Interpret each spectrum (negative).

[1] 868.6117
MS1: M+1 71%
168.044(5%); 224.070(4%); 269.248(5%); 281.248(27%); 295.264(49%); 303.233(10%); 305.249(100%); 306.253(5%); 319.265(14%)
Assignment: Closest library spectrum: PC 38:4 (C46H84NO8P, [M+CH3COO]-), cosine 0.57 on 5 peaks; too weak to name it. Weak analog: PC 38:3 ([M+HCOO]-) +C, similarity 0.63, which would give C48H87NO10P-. RT 19.8 min. Energy setting: 30.

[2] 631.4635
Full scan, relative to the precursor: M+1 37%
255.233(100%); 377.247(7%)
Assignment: Formula candidates: C35H69O5P2- 0.39. RT 19.8 min. Energy setting: 30.

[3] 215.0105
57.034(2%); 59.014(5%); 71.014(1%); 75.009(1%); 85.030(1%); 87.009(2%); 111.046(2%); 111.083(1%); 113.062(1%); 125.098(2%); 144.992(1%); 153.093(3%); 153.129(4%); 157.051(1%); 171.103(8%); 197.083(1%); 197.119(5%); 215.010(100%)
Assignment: Fragments with one fitting formula: 87.009 C3H3O3-, 85.030 C4H5O2-, 75.009 C2H3O3-, 71.014 C3H3O2-, 59.014 C2H3O2-, 57.034 C3H5O-. RT 20.4 min. Energy setting: 30.

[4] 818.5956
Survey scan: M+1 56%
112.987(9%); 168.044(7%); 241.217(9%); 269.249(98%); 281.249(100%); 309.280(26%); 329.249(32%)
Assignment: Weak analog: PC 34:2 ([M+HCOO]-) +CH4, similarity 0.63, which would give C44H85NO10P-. RT 20.4 min. Energy setting: 30.

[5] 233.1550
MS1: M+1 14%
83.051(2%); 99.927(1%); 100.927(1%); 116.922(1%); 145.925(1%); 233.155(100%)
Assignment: The ion is C15H21O2-. RT 20.8 min. Energy setting: 30.

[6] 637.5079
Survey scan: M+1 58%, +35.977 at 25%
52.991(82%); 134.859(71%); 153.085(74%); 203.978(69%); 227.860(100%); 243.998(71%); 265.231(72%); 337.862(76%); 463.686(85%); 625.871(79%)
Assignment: Reads as inorganic or metal-containing ion. Estimated probability 0.65. RT 20.8 min. Energy setting: 30.

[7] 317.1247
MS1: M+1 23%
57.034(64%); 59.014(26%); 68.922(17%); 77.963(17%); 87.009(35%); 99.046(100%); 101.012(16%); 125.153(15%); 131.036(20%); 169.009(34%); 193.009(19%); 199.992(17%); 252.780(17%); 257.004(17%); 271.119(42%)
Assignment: Tentative composition C14H21O8-. RT 20.9 min. Energy setting: 30.

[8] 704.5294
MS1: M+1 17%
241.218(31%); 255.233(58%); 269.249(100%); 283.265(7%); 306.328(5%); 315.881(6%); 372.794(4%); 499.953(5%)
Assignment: Formula candidates: C38H74NO10- 0.40. RT 21.1 min. Energy setting: 30.

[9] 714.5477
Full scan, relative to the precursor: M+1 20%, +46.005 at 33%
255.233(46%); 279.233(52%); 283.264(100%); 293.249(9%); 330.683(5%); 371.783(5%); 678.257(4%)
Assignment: Formula candidates: C47H72NO4- 0.79; C40H77NO7P- 0.15. The first would be C47H73NO4 as [M-H]-. Assuming C47H72NO4-: main product ions: 293.249 C19H33O2-, 283.264 C18H35O2-, 279.233 C18H31O2-, 255.233 C16H31O2-. RT 21.2 min. Energy setting: 30.

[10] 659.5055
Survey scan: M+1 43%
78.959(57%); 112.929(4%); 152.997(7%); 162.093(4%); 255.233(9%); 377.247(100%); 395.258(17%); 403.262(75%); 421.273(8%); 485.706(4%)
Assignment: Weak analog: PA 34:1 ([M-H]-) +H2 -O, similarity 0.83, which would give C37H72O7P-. RT 21.2 min. Energy setting: 30.

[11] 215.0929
57.034(11%) C3H5O- (loss of C7H10O4); 59.014(47%) C2H3O2- (loss of C8H12O3); 71.014(10%) C3H3O2- (loss of C7H12O3); 73.030(5%) C3H5O2- (loss of C7H10O3); 87.009(11%) C3H3O3- (loss of C7H12O2); 97.067(5%); 99.046(4%) C5H7O2- (loss of C5H8O3); 109.067(5%) C7H9O- (loss of C3H6O4); 111.046(9%) C6H7O2- (loss of C4H8O3); 113.062(4%); 125.098(17%) C8H13O- (loss of C2H2O4); 144.993(5%); 153.093(20%) C9H13O2- (loss of CH2O3); 153.129(22%); 171.104(57%) C9H15O3- (loss of CO2); 197.082(4%) C10H13O4- (loss of H2O); 197.119(35%); 215.093(100%) C10H15O5- precursor
Assignment: Tentative composition C10H15O5-. Estimated probability 0.84. The spectrum may be mixed. RT 21.4 min. Energy setting: 30.

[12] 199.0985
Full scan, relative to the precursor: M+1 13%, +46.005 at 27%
111.082(8%) C7H11O- (loss of C3H4O3); 137.098(14%) C9H13O- (loss of CH2O3); 155.072(12%) C8H11O3- (loss of C2H4O); 155.109(100%) C9H15O2- (loss of CO2); 156.112(7%); 199.098(32%) C10H15O4- precursor
Assignment: Tentative composition C10H15O4-. This spectrum alone may not be enough to confirm it. Estimated probability 0.64. RT 21.6 min. Energy setting: 30.
Chance of each structure for C10H16O4 [M-H]-: 0.10 2-hydroxy-6-oxo-3-prop-1-en-2-ylheptanoic acid, C=C(C)C(CCC(C)=O)C(O)C(=O)O; 0.90 other

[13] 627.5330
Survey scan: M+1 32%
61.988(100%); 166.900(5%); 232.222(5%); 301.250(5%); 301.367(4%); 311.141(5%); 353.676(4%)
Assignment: Formula candidates: C36H71N2O6- 0.39. RT 21.8 min. Energy setting: 30.

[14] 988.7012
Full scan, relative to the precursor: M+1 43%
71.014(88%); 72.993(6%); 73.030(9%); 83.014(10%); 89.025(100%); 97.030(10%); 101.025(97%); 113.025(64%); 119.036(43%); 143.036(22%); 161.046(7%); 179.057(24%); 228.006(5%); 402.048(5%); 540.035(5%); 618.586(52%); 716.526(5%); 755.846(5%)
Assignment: Fragments with one fitting formula: 89.025 C3H5O3-, 83.014 C4H3O2-, 73.030 C3H5O2-, 72.993 C2HO3-, 71.014 C3H3O2-. Often a marker: 89.025 (lactate); isomers are possible. RT 21.8 min. Energy setting: 30.

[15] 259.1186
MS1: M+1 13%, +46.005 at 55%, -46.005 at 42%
57.034(13%) C3H5O-; 59.014(63%) C2H3O2-; 87.009(100%) C3H3O3- (loss of C9H16O3); 95.051(5%) C6H7O- (loss of C6H12O5); 99.046(20%) C5H7O2- (loss of C7H12O4); 111.082(14%) C7H11O- (loss of C5H8O5); 113.062(4%) C6H9O2- (loss of C6H10O4); 127.041(5%); 154.994(28%); 174.999(41%); 195.006(5%); 259.119(62%) C12H19O6- precursor
Assignment: Tentative composition C12H19O6-. Estimated probability 0.82. RT 21.8 min. Energy setting: 30.

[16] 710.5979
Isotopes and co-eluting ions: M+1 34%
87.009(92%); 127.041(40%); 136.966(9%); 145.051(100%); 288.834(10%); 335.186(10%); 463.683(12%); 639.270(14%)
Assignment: Fragments with one fitting formula: 127.041 C6H7O3-, 87.009 C3H3O3-. RT 21.8 min. Energy setting: 30.

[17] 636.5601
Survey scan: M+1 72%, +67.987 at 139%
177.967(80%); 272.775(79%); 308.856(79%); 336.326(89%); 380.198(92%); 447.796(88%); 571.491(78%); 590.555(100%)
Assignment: Reads as inorganic or metal-containing ion. Estimated probability 0.65. RT 21.9 min. Energy setting: 30.

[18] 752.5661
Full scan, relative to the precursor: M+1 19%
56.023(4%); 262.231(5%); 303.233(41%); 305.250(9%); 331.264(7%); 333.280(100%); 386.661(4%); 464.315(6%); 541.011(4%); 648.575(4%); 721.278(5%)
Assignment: Formula candidates: C43H78NO9- 0.31. RT 21.9 min. Energy setting: 30.

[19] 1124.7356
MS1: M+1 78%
83.014(8%) C4H3O2-; 85.030(8%) C4H5O2-; 87.009(15%) C3H3O3-; 89.025(94%) C3H5O3-; 101.025(100%) C4H5O3-; 113.025(45%) C5H5O3-; 115.041(7%) C5H7O3-; 119.036(39%) C4H7O4-; 125.025(11%) C6H5O3-; 143.036(42%) C6H7O4-; 161.046(77%) C6H9O5-; 179.057(69%) C6H11O6-; 221.067(72%) C8H13O7-; 227.756(9%); 592.565(58%); 754.622(14%) C44H84NO8-; 796.822(8%); 880.043(8%)
Assignment: Tentatively iGb3Cer d18:1/20:0, CCCCCCCCCCCCCC=CC(O)C(COC1OC(CO)C(OC2OC(CO)C(O)C(OC3OC(CO)C(O)C(O)C3O)C2O)C(O)C1O)NC(=O)CCCCCCCCCCCCCCCCCCC or a related isomer (C56H105NO18, [M+HCOO]-). Likely class: Sphingolipids. Estimated probability 0.52. RT 21.9 min. Energy setting: 30.
Chance of each structure for C56H105NO18 [M+HCOO]-: 0.07 CCCCCCCCCCCCCC=CC(O)C(COC1OC(CO)C(OC2OC(CO)C(OC3OC(CO)C(O)C(O)C3O)C(O)C2O)C(O)C1O)NC(=O)CCCCCCCCCCCCCCCCCCC; 0.05 iGb3Cer d18:1/20:0, CCCCCCCCCCCCCC=CC(O)C(COC1OC(CO)C(OC2OC(CO)C(O)C(OC3OC(CO)C(O)C(O)C3O)C2O)C(O)C1O)NC(=O)CCCCCCCCCCCCCCCCCCC; 0.88 other

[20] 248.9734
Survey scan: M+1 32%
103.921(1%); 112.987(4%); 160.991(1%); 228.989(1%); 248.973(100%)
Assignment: Reads as inorganic or metal-containing ion. Estimated probability 0.65. RT 22.2 min. Energy setting: 30.

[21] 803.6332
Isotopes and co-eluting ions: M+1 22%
78.959(30%) O3P-; 168.044(100%) C4H11NO4P-; 281.249(24%) C18H33O2-; 743.610(79%) C42H84N2O6P- (loss of C2H4O2); 744.614(7%)
Assignment: Likely the lipid SM 38:1;O2 (C43H87N2O6P, [M+HCOO]-). Estimated probability 0.86. RT 22.2 min. Energy setting: 30.

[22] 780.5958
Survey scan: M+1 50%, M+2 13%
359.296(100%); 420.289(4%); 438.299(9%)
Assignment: No confident match or formula. RT 22.3 min. Energy setting: 30.

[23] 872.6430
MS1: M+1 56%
168.044(4%) C4H11NO4P-; 281.249(100%) C18H33O2-; 295.265(24%) C19H35O2-; 309.280(28%) C20H37O2-; 323.296(47%) C21H39O2-
Assignment: Tentative composition C48H91NO10P-. RT 22.4 min. Energy setting: 30.

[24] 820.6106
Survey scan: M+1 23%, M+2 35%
82.899(6%); 125.957(6%); 136.064(6%); 168.044(7%) C4H11NO4P-; 194.017(6%); 194.820(6%); 223.942(6%); 230.170(6%); 255.233(98%) C16H31O2-; 266.986(6%); 269.249(100%) C17H33O2-; 283.264(51%) C18H35O2-; 297.280(29%) C19H37O2-; 330.098(6%); 481.861(6%); 553.272(7%); 686.208(7%); 742.843(8%)
Assignment: Likely the lipid PC 35:0 (C43H86NO8P, [M+HCOO]-). This scan alone may not settle the call. Estimated probability 0.73. RT 22.4 min. Energy setting: 30.

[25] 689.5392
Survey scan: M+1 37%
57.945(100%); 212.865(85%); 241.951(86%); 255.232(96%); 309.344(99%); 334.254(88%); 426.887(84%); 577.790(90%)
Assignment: Reads as inorganic or metal-containing ion. Estimated probability 0.65. RT 22.6 min. Energy setting: 30.

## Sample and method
Source: Homo sapiens
Instrument: Thermo Q Exactive Orbitrap
Run details: strain: MiaPaCa-2; extract: methanol/MTBE/water lipid extraction (upper MTBE phase); material: pancreatic cancer cells; chromatography: Reversed phase; Cadenza CD-C18 HPLC column (3.0 μm) 2.0 mm i.d. x 150 mm length (Imtakt, CD025)
Title: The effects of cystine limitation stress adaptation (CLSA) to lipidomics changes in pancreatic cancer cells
